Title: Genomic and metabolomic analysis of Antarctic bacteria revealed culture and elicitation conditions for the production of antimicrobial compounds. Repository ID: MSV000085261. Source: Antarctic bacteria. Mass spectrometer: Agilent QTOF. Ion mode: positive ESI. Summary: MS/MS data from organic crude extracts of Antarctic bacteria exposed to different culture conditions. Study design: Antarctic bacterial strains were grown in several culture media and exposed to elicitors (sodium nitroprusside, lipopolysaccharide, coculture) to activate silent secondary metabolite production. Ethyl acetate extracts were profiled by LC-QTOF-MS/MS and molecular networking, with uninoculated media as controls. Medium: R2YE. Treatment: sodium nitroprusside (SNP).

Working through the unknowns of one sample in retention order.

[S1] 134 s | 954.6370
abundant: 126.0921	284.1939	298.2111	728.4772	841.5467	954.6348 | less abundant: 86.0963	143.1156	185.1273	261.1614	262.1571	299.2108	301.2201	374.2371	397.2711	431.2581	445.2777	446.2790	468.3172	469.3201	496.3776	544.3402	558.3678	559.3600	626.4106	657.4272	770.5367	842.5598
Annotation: Low-mass fragments fit 126.0921 C7H12NO+, 86.0963 C5H12N+. Possible markers: 86.0963 (leucine or isoleucine immonium).

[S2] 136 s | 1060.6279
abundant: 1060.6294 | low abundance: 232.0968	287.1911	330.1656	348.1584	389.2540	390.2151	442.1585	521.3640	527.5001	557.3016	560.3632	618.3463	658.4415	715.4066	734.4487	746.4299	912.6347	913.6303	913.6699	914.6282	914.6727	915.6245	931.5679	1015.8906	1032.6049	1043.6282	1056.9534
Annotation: Losses from the precursor: C2H4 to 1032.6049.

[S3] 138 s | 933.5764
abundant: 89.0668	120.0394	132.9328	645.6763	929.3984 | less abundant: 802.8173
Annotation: Tentative composition C44H89N2O14P2+. What was isolated is the M+2 isotope of that ion.

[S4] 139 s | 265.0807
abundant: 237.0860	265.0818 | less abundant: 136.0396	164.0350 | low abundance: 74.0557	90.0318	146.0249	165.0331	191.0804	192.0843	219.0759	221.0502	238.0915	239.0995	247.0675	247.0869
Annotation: The ion is C12H13N2O5+. A better scan would help confirm this.
Ranked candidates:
- 7% CC1OC(=O)C1NC(=O)c1cccc(NC=O)c1O as [M+H]+ (in silico)
- 6% Streptomyceamide B, CC1OC(=O)c2cccc(NC=O)c2OC(=O)C1N as [M+H]+
- 6% N-(3-formamido-2-hydroxybenzoyl)-l-threonine, CC(O)C(NC(=O)c1cccc(NC=O)c1O)C(=O)O as [M+H-H2O]+
- 5% CC1OC(c2cccc(NC=O)c2O)=NC1C(=O)O as [M+H]+ (in silico)
- 76% not listed
Assigned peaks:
- 265.0818: C12H13N2O5+ (precursor)
- 237.0860: C11H13N2O4+ loss of CO
- 164.0350: C8H6NO3+
- 136.0396: C7H6NO2+

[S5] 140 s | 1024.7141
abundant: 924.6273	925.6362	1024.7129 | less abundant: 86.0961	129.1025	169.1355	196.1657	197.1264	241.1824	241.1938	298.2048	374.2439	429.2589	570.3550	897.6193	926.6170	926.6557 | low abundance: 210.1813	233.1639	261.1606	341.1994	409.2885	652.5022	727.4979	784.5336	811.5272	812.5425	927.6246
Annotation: Low-mass fragments fit 86.0961 C5H12N+. Possible markers: 86.0961 (leucine or isoleucine immonium).

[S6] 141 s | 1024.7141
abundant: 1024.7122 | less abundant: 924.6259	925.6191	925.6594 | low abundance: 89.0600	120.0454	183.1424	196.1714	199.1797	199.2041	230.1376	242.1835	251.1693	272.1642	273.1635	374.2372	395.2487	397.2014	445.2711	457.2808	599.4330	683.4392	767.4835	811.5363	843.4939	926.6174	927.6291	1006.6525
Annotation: Low-mass fragments fit 89.0600 C4H9O2+. Possible markers: 89.0600 (polyethylene glycol unit).

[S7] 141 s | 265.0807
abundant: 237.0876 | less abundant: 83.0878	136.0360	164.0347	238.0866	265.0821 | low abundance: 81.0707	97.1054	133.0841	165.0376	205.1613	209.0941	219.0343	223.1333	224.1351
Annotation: The ion is C12H13N2O5+. A better scan would help confirm this.
Ranked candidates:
- 7% CC1OC(=O)C1NC(=O)c1cccc(NC=O)c1O as [M+H]+ (in silico)
- 6% Streptomyceamide B, CC1OC(=O)c2cccc(NC=O)c2OC(=O)C1N as [M+H]+
- 6% N-(3-formamido-2-hydroxybenzoyl)-l-threonine, CC(O)C(NC(=O)c1cccc(NC=O)c1O)C(=O)O as [M+H-H2O]+
- 5% CC1OC(c2cccc(NC=O)c2O)=NC1C(=O)O as [M+H]+ (in silico)
- 76% not listed
Assigned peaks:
- 265.0821: C12H13N2O5+ (precursor)
- 237.0876: C11H13N2O4+ loss of CO
- 164.0347: C8H6NO3+
- 81.0707: C6H9+

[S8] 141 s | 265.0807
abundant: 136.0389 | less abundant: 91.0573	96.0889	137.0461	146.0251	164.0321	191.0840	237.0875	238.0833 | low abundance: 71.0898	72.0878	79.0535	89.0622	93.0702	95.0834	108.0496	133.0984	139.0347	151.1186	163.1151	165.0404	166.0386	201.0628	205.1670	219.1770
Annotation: Tentative composition C12H13N2O5+.
Assigned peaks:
- 237.0875: C11H13N2O4+ loss of CO
- 164.0321: C8H6NO3+
- 139.0347: C2H7N2O5+
- 136.0389: C7H6NO2+
- 93.0702: C7H9+

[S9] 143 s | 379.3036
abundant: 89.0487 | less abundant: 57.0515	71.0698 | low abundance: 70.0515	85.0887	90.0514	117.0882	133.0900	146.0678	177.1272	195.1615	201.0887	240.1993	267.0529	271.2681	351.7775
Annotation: The ion is C20H43O6+. A better scan would help confirm this. Some main peaks are unassigned, so the spectrum may be mixed.

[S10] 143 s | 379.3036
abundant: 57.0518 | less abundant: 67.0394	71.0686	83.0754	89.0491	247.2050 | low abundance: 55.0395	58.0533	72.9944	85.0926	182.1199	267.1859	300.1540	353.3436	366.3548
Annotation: The ion is C20H43O6+. A better scan would help confirm this. Some main peaks are unassigned, so the spectrum may be mixed.

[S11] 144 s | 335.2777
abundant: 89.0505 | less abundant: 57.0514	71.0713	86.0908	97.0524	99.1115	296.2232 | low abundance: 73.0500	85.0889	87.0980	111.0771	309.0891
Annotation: The ion is C18H39O5+. A better scan would help confirm this. Some main peaks are unassigned, so the spectrum may be mixed.

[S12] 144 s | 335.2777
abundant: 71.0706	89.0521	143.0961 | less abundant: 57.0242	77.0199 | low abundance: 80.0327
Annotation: Tentative composition C18H39O5+. A better scan would help confirm this. Some main peaks are unassigned, so the spectrum may be mixed.

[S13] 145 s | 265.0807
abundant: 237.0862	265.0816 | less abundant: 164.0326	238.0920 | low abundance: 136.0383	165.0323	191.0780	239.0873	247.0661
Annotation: The ion is C12H13N2O5+. A better scan would help confirm this.
Ranked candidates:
- 7% CC1OC(=O)C1NC(=O)c1cccc(NC=O)c1O as [M+H]+ (in silico)
- 6% Streptomyceamide B, CC1OC(=O)c2cccc(NC=O)c2OC(=O)C1N as [M+H]+
- 6% N-(3-formamido-2-hydroxybenzoyl)-l-threonine, CC(O)C(NC(=O)c1cccc(NC=O)c1O)C(=O)O as [M+H-H2O]+
- 5% CC1OC(c2cccc(NC=O)c2O)=NC1C(=O)O as [M+H]+ (in silico)
- 76% not listed
Assigned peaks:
- 265.0816: C12H13N2O5+ (precursor)
- 237.0862: C11H13N2O4+ loss of CO
- 164.0326: C8H6NO3+
- 136.0383: C7H6NO2+

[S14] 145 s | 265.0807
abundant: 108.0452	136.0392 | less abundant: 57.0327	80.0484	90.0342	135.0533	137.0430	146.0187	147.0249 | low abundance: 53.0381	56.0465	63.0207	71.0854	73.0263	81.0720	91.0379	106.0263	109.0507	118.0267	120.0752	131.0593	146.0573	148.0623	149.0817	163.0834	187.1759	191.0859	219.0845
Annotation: The ion is C12H13N2O5+. A better scan would help confirm this.
Ranked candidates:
- 7% CC1OC(=O)C1NC(=O)c1cccc(NC=O)c1O as [M+H]+ (in silico)
- 6% Streptomyceamide B, CC1OC(=O)c2cccc(NC=O)c2OC(=O)C1N as [M+H]+
- 6% N-(3-formamido-2-hydroxybenzoyl)-l-threonine, CC(O)C(NC(=O)c1cccc(NC=O)c1O)C(=O)O as [M+H-H2O]+
- 5% CC1OC(c2cccc(NC=O)c2O)=NC1C(=O)O as [M+H]+ (in silico)
- 76% not listed
Assigned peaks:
- 136.0392: C7H6NO2+
- 135.0533: C7H7N2O+
- 131.0593: C8H7N2+
- 108.0452: C6H6NO+
- 90.0342: C6H4N+
- 80.0484: C5H6N+
- 57.0327: C3H5O+
- 53.0381: C4H5+

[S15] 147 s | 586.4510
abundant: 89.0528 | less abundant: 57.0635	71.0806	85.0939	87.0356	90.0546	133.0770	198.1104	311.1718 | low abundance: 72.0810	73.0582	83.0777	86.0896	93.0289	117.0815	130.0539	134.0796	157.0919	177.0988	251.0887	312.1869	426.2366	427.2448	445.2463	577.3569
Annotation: The ion is C29H64NO10+. A better scan would help confirm this. Some main peaks are unassigned, so the spectrum may be mixed.
